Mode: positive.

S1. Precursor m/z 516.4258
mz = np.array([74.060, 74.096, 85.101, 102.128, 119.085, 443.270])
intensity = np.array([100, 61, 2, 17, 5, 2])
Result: By mass alone: 102.128 C6H16N+, 74.096 C4H12N+, 74.060 C3H8NO+. Ranked ion formulas (unconfirmed): C29H58NO6+ (score 0.90, explains 73%). tR 1228 s.

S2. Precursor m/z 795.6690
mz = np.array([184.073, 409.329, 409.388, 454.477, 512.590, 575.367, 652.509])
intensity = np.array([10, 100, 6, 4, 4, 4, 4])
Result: Probably MG 20:0, C23H46O4, as [2M+Na]+. Another ion of the same compound would help confirm this. tR 1248 s.
Annotated peaks: 184.073 C9H12O4+•

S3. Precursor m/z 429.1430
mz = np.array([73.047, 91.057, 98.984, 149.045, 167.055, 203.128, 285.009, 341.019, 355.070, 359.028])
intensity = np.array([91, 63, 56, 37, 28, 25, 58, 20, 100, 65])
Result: Reads as siloxane background ion. tR 1255 s.

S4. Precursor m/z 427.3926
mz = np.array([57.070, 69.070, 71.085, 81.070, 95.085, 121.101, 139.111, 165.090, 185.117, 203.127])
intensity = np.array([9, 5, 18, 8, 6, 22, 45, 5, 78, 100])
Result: By mass alone: 139.111 C9H15O+, 121.101 C9H13+, 95.085 C7H11+, 81.070 C6H9+, 71.085 C5H11+, 69.070 C5H9+, 57.070 C4H9+. tR 1259 s.

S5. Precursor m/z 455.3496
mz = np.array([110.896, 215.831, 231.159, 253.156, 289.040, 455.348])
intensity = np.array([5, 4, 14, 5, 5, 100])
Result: Ion formula probably C28H48NaO3+. Another ion of the same compound would help confirm this. tR 1260 s.

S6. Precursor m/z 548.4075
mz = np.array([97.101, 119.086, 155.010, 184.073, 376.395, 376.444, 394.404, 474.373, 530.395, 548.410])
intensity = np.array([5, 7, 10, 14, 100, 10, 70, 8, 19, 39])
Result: Mass differences fit H2O to 530.395. By mass alone: 97.101 C7H13+. tR 1275 s.

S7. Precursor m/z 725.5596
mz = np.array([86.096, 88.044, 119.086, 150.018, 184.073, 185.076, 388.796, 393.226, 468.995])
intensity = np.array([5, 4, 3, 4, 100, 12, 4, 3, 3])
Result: Probably SM 36:4;O2, C41H77N2O6P, as [M+H]+. tR 1285 s.
Annotated peaks: 86.096 C5H12N+; 184.073 C5H15NO4P+

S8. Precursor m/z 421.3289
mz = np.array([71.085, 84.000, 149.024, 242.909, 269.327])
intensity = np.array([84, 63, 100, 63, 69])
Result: Ion formula probably C24H46NaO4+. Much of the strong signal is not assigned to this ion. tR 1294 s.

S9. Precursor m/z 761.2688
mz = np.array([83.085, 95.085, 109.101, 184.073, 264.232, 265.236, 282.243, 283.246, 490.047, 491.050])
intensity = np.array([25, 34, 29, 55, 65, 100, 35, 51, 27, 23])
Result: By mass alone: 109.101 C8H13+, 95.085 C7H11+, 83.085 C6H11+. tR 1304 s.

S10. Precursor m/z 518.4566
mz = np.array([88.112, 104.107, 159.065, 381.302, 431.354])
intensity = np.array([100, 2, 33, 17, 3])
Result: By mass alone: 159.065 C7H11O4+, 88.112 C5H14N+. tR 1304 s.

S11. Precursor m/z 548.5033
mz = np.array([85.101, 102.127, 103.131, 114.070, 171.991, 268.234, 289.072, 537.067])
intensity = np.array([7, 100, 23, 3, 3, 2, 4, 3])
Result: Ranked ion formulas (unconfirmed): C35H66NO3+ (score 0.64, explains 57%). Top candidate: [M+H]+ of C35H65NO3. Assuming C35H66NO3+: peaks explained: 102.127 C6H16N+, 85.101 C6H13+. tR 1305 s.

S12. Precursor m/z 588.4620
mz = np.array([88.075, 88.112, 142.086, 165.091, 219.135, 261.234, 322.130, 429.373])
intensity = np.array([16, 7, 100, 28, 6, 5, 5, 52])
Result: By mass alone: 165.091 C10H13O2+, 142.086 C7H12NO2+, 88.112 C5H14N+, 88.075 C4H10NO+. tR 1306 s.

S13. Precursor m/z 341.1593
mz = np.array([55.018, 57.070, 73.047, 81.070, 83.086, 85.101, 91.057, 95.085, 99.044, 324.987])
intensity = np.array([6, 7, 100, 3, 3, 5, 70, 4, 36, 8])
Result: By mass alone: 99.044 C5H7O2+, 57.070 C4H9+, 55.018 C3H3O+. tR 1307 s.

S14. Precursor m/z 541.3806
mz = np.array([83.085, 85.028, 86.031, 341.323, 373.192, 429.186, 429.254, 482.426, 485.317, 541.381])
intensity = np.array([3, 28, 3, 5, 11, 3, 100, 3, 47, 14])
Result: Ion formula probably C34H54O3P+. tR 1334 s.
Annotated peaks: 373.192 C22H30O3P+; 429.254 C26H38O3P+; 485.317 C30H46O3P+; 541.381 C34H54O3P+ precursor

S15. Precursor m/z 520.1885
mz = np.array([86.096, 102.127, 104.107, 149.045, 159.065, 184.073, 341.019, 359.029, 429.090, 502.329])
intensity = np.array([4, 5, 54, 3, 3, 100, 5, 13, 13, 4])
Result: By mass alone: 104.107 C5H14NO+. Often a marker: 104.107 (choline); isomers are possible. tR 1366 s.

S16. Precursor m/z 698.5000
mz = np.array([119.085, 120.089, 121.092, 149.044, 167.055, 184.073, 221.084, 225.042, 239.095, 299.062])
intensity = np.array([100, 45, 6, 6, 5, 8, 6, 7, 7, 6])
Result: By mass alone: 149.044 C5H9O5+, 119.085 C9H11+. tR 1377 s.

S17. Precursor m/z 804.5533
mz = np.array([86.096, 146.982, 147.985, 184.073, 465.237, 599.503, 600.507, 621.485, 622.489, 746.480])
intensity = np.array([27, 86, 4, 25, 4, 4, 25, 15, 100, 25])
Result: Ion formula probably C44H80NNaO8P+. Class: Glycerophospholipids. tR 1395 s.
Annotated peaks: 86.096 C5H12N+; 146.982 C2H5NaO4P+; 600.507 C33H72NNaO4P+

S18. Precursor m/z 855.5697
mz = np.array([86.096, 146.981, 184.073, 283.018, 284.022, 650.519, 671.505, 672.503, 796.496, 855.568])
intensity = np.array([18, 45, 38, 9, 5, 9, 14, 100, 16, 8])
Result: Ion formula probably C48H82NNaO8P+. What was isolated is the M+1 isotope of that ion. tR 1407 s.

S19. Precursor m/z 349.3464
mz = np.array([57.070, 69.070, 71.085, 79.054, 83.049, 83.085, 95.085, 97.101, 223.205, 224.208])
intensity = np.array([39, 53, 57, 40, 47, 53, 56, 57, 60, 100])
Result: By mass alone: 97.101 C7H13+, 95.085 C7H11+, 83.085 C6H11+, 83.049 C5H7O+, 79.054 C6H7+, 71.085 C5H11+, 69.070 C5H9+, 57.070 C4H9+. tR 1412 s.

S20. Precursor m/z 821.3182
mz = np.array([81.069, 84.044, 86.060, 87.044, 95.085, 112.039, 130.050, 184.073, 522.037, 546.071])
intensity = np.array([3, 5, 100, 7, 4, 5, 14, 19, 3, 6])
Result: By mass alone: 130.050 C5H8NO3+, 112.039 C5H6NO2+, 87.044 C4H7O2+, 86.060 C4H8NO+, 84.044 C4H6NO+. tR 1423 s.

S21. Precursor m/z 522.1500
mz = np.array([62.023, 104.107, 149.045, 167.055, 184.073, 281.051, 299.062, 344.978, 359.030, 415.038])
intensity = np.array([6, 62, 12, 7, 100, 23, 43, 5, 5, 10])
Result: By mass alone: 149.045 C5H9O5+, 104.107 C5H14NO+. Often a marker: 104.107 (choline); isomers are possible. tR 1423 s.

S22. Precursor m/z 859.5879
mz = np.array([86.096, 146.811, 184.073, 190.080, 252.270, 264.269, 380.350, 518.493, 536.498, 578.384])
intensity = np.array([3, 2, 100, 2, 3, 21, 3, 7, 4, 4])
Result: Ion formula probably C46H85NO11P+. What was isolated is the M+1 isotope of that ion. tR 1429 s.

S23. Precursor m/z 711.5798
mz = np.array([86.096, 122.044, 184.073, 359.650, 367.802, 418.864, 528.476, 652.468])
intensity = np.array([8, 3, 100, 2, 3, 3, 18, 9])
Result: Probably SM 36:2;O2, C41H81N2O6P, as [M+H-H2O]+. tR 1441 s.
Annotated peaks: 86.096 C5H12N+; 184.073 C5H15NO4P+; 528.476 C35H62NO2+

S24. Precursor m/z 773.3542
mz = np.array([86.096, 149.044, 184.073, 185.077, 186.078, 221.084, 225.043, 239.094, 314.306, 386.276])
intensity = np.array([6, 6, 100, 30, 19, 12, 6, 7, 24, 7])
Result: By mass alone: 149.044 C5H9O5+, 86.096 C5H12N+. tR 1442 s.

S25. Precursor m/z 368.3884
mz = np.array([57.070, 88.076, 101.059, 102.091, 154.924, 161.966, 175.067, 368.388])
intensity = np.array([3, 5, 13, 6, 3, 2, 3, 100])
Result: Ion formula probably C24H50NO+. tR 1463 s.

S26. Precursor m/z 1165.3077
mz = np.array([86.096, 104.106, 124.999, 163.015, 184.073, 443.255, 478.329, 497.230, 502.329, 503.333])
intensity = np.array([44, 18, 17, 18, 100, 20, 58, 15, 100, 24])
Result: By mass alone: 104.106 C5H14NO+, 86.096 C5H12N+. Often a marker: 104.106 (choline); isomers are possible. tR 1486 s.

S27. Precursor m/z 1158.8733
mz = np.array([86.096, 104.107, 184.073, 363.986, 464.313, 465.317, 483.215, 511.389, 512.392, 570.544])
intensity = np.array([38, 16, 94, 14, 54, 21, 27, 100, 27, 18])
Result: By mass alone: 104.107 C5H14NO+, 86.096 C5H12N+. Often a marker: 104.107 (choline); isomers are possible. tR 1517 s.

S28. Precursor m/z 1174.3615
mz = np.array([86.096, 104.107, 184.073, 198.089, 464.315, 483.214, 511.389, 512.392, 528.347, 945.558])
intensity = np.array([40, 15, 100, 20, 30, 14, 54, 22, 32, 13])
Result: By mass alone: 104.107 C5H14NO+, 86.096 C5H12N+. Often a marker: 104.107 (choline); isomers are possible. tR 1518 s.

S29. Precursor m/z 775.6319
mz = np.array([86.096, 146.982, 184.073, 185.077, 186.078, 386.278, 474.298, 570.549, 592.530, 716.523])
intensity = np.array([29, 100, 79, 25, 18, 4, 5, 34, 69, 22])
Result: Ion formula probably C43H88N2O7P+. tR 1523 s.
Annotated peaks: 86.096 C5H12N+; 184.073 C5H15NO4P+

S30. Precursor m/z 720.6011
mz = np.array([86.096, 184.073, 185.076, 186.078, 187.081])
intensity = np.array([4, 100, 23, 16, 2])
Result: Ranked ion formulas (unconfirmed): C39H83N3O6P+ (score 0.59, explains 94%). Top candidate: [M+H]+ of C39H82N3O6P. tR 1525 s.

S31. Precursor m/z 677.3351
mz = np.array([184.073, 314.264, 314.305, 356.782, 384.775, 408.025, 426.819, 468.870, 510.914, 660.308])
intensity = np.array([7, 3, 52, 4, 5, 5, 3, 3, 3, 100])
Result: Mass differences fit NH3 to 660.308. Ranked ion formulas (unconfirmed): C27H53N2O17+ (score 0.34, explains 61%); C43H46N2NaO4+ (score 0.11, explains 61%). tR 1531 s.

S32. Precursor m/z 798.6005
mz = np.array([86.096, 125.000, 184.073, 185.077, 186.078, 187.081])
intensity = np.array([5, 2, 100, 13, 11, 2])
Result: Ion formula probably C45H85NO8P+. Class: Glycerophospholipids. tR 1539 s.
Annotated peaks: 86.096 C5H12N+; 184.073 C5H15NO4P+

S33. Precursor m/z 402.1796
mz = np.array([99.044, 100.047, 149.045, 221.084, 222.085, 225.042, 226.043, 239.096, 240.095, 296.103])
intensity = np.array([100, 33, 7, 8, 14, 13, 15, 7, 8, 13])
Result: By mass alone: 149.045 C6H5N4O+, 99.044 C5H7O2+. tR 1544 s.

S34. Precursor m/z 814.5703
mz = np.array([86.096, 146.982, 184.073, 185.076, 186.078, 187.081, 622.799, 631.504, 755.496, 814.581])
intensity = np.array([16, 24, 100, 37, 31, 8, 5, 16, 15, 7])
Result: Mass differences fit C3H9N to 755.496. By mass alone: 86.096 C5H12N+. tR 1544 s.

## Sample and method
Organism: Homo sapiens
Instrument: Orbitrap Eclipse
Preparation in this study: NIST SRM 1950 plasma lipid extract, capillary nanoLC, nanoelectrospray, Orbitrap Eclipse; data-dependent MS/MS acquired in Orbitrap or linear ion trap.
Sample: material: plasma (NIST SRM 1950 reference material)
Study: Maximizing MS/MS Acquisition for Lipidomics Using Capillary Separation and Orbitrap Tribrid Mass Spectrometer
